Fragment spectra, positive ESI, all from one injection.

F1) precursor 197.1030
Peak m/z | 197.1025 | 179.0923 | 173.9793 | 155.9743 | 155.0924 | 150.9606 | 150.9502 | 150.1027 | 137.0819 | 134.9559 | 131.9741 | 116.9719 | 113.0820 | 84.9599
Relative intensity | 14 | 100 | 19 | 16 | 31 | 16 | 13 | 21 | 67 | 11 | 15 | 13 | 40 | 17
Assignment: Ion formula probably C8H13N4O2+. Confidence 0.58. RT 510 s.
Peaks:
113.0820: C4H9N4+ (loss of C4H4O2)
137.0819: C6H9N4+ (loss of C2H4O2)
155.0924: C6H11N4O+ (loss of C2H2O)
179.0923: C8H11N4O+ (loss of H2O)
197.1025: C8H13N4O2+ precursor

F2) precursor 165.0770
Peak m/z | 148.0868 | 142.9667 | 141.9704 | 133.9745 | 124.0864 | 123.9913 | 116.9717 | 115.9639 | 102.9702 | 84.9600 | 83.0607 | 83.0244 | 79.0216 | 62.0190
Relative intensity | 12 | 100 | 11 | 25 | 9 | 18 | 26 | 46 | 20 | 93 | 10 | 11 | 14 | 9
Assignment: Low-mass fragments fit 83.0607 C4H7N2+, 83.0244 C3H3N2O+. RT 511 s.

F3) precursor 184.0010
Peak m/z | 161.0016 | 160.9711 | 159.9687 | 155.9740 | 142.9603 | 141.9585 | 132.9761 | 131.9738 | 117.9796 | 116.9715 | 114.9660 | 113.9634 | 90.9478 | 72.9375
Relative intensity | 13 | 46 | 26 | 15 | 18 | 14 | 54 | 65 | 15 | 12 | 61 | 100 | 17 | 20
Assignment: Reads as inorganic or metal-containing ion. Confidence 0.80. RT 513 s.

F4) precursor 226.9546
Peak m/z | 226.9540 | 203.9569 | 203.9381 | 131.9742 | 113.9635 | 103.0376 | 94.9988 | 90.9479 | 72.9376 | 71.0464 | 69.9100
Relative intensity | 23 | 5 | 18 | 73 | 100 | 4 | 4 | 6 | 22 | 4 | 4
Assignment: Reads as inorganic or metal-containing ion. Confidence 0.80. RT 540 s.

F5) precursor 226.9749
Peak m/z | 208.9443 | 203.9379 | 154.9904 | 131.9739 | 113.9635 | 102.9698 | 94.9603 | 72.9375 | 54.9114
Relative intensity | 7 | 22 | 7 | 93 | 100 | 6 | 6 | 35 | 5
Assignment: Reads as inorganic or metal-containing ion. Confidence 0.80. RT 540 s.

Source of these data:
Mass spectrometer: LTQ Orbitrap
Preparation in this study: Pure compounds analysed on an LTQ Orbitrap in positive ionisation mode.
Material: pure plant-derived natural compound
Run type: standard
Method: LTQ Orbitrap, positive mode
Data set: MSMS-Chooser-[PF021361-STds]
